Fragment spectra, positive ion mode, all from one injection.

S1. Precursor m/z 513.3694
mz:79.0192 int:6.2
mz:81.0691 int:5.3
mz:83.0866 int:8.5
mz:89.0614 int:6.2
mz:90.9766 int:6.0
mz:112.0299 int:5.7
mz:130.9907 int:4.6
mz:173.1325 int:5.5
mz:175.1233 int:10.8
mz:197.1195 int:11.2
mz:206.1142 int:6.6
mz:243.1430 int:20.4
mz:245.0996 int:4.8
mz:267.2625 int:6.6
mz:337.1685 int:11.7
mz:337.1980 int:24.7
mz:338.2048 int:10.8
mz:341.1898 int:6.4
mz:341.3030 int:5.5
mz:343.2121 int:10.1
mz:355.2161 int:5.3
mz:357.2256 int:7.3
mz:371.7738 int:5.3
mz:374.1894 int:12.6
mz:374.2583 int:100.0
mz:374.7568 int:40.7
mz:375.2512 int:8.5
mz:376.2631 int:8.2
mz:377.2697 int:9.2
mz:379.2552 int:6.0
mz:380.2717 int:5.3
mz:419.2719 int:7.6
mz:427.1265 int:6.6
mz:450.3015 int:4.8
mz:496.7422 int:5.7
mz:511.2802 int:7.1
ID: Low-mass fragments fit 173.1325 C13H17+, 83.0866 C6H11+. Eluted at 383 s.

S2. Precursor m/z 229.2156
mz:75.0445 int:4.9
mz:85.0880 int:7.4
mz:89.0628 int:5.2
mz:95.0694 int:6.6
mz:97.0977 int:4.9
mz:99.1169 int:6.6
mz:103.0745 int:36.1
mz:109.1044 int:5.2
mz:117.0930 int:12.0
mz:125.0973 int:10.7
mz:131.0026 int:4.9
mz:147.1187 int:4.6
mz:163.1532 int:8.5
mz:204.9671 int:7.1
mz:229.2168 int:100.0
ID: Ion C14H29O2+, likely [M+H]+ of C14H28O2; structure open. Eluted at 383 s.

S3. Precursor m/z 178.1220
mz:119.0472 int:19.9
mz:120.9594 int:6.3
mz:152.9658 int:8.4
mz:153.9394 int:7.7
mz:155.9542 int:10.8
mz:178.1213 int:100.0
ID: Tentative composition C11H16NO+. A better scan would help confirm this. Eluted at 393 s.

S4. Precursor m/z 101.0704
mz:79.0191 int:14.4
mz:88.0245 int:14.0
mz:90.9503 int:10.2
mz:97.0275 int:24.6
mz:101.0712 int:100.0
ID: Ion C4H9N2O+, likely [M+H]+ of C4H8N2O; structure open. Eluted at 394 s.

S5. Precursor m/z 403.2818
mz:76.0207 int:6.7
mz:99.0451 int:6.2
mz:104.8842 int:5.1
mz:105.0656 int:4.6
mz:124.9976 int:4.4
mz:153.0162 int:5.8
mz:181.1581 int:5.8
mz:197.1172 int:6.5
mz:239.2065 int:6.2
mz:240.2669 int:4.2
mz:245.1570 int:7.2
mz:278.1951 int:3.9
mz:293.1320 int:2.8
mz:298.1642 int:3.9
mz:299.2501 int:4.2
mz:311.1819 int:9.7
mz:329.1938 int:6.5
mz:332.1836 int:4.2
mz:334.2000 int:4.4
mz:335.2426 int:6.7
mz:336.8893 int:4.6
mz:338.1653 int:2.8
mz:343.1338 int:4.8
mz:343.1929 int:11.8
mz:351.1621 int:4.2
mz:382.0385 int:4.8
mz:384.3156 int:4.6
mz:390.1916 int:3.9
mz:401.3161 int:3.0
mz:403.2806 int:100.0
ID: Tentative composition C25H39O4+. A better scan would help confirm this. Eluted at 403 s.

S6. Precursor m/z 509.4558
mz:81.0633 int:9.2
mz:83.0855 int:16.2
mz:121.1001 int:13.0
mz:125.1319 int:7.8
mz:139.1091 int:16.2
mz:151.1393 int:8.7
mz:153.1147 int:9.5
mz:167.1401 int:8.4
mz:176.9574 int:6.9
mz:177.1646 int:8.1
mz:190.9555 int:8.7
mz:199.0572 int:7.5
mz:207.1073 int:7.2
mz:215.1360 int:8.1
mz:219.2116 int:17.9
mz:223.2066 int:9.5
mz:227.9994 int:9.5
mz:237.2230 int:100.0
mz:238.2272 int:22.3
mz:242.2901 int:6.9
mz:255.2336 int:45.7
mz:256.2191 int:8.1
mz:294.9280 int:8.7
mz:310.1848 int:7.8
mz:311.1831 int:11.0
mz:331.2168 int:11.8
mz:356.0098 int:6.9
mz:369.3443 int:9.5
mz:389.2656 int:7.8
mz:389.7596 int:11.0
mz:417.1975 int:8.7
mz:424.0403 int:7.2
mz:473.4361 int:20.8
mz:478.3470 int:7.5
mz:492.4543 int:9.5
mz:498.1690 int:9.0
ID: Composition C32H61O4+; not identified further. Eluted at 404 s.

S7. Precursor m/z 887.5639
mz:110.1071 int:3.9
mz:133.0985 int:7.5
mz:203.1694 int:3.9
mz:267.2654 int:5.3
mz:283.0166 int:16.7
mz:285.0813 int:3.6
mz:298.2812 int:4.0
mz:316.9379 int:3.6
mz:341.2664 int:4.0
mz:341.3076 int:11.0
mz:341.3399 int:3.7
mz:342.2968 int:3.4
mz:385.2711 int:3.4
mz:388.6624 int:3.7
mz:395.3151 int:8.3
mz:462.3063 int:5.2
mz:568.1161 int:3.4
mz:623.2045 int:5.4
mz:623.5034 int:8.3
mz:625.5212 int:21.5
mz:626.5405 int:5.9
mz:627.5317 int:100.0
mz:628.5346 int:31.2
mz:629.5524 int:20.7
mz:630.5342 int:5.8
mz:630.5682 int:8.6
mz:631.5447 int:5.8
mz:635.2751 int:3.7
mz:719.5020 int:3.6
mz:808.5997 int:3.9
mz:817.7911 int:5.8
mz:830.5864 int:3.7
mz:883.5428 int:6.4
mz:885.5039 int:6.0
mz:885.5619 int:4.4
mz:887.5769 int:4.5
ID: Probably PI 38:4, C47H83O13P, as [M+H]+. Eluted at 405 s.
Peak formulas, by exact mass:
  283.0166 C15H8O4P+
  341.2664 C20H37O4+
  395.3151 C24H43O4+
  625.5212 C41H69O4+
  627.5317 C41H71O4+
  629.5524 C41H73O4+

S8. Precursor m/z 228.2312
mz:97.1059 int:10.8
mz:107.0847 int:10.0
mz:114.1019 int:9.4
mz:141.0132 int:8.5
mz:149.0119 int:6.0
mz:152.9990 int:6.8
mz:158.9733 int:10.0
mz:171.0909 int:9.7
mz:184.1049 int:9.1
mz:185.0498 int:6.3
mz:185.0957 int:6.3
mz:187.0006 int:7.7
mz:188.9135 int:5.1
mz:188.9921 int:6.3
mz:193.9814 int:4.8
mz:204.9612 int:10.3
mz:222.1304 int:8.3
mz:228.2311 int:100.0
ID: Tentative composition C14H30NO+. A better scan would help confirm this. Eluted at 412 s.

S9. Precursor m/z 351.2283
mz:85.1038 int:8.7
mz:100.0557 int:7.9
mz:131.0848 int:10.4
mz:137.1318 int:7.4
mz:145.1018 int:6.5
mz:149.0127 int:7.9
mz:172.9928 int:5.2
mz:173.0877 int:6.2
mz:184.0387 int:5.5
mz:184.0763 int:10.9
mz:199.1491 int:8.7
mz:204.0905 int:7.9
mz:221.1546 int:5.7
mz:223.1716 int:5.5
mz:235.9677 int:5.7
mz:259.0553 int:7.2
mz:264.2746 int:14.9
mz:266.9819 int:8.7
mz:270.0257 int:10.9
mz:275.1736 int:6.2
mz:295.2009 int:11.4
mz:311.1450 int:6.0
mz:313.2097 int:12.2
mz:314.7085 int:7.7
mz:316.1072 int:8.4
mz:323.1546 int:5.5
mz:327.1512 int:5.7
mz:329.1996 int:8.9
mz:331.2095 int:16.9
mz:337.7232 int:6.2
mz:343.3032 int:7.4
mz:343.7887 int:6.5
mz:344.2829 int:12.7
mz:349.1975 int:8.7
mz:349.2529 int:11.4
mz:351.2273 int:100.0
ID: Low-mass fragments fit 145.1018 C11H13+, 137.1318 C10H17+. Eluted at 414 s.

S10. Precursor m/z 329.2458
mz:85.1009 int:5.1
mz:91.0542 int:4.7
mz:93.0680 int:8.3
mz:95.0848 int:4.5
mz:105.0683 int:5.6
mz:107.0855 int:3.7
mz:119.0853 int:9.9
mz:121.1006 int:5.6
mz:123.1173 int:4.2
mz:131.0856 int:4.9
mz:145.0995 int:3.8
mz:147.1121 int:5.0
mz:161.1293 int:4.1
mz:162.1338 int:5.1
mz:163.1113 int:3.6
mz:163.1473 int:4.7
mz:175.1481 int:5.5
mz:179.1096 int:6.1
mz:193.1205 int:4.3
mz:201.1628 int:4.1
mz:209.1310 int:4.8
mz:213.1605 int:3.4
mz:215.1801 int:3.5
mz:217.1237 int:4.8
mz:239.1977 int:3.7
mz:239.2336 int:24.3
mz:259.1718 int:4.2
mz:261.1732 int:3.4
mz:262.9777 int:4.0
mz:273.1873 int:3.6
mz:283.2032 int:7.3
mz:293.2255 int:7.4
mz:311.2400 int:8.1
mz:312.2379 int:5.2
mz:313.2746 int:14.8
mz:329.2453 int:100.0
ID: Tentative composition C22H33O2+. Eluted at 415 s.

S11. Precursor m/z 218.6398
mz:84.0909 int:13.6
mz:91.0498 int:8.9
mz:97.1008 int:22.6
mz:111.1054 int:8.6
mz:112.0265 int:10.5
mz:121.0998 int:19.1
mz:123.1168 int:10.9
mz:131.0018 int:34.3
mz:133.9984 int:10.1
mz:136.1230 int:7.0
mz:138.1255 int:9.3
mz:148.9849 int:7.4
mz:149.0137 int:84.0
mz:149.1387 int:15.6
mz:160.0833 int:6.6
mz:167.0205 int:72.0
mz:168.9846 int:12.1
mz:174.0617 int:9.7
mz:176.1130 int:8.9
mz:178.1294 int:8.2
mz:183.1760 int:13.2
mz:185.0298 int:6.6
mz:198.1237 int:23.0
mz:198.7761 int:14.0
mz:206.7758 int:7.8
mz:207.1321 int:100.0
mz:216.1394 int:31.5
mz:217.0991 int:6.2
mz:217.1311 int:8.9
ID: No confident match or formula. Eluted at 416 s.

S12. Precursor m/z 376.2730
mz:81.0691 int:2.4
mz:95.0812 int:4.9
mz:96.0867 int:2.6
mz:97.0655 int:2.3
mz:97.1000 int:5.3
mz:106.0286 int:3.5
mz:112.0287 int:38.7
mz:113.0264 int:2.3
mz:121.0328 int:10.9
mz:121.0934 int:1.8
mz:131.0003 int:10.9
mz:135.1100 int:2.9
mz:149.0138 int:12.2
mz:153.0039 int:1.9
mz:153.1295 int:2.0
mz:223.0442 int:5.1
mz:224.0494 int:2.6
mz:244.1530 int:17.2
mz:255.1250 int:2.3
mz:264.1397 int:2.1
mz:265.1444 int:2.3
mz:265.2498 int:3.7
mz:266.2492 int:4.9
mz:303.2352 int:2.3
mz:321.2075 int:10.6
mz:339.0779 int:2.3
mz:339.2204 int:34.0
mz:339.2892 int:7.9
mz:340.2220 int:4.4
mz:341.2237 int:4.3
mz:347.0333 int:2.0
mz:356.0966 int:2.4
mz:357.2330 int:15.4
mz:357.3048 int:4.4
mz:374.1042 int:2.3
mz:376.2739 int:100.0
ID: Low-mass fragments fit 97.1000 C7H13+, 97.0655 C6H9O+. Eluted at 418 s.

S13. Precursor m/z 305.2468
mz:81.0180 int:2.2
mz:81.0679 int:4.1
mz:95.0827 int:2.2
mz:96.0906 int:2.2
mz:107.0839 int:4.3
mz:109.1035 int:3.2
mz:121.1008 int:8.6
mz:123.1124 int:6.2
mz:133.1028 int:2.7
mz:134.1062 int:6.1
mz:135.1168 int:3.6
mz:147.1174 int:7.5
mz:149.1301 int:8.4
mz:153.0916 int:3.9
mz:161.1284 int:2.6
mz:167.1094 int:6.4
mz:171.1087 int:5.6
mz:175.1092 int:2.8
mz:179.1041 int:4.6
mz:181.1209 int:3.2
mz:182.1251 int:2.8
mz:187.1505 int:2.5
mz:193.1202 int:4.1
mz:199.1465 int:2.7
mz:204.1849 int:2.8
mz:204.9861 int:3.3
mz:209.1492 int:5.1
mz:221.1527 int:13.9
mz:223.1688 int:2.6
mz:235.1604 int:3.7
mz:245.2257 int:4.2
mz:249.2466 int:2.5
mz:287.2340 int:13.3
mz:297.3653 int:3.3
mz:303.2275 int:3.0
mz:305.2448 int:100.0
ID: Composition C20H33O2+; not identified further. Eluted at 422 s.

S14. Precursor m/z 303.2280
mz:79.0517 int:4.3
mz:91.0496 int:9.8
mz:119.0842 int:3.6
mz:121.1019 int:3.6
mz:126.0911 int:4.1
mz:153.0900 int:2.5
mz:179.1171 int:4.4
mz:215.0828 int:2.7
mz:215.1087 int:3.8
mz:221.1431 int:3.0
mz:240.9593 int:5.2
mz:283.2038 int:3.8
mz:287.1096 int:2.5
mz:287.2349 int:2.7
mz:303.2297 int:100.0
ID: Tentative composition C18H32NaO2+. A better scan would help confirm this. Eluted at 426 s.

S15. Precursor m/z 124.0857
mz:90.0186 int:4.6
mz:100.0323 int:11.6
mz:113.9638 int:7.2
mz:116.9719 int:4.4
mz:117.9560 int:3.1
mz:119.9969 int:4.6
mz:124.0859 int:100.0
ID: Tentative composition C6H10N3+. A better scan would help confirm this. Eluted at 433 s.

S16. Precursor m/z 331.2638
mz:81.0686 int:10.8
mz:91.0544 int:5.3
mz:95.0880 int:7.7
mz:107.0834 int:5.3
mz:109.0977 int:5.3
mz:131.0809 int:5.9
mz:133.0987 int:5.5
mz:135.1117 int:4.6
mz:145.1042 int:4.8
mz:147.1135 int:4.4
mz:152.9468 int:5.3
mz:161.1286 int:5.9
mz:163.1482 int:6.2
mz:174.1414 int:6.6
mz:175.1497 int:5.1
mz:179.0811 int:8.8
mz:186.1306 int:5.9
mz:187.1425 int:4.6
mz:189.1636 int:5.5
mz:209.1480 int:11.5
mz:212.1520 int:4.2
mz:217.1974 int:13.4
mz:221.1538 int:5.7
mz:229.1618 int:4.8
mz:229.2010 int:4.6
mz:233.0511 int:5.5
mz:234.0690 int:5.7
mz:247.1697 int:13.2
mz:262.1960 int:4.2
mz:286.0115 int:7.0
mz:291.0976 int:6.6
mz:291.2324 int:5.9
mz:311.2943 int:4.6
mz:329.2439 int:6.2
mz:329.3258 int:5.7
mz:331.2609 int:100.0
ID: Tentative composition C22H35O2+. Eluted at 436 s.

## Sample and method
Organism: Mus musculus
Mass spectrometer: maXis
Study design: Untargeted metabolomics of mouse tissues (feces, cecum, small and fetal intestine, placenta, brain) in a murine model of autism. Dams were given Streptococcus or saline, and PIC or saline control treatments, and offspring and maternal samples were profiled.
Data set: CalTech murine model autism study
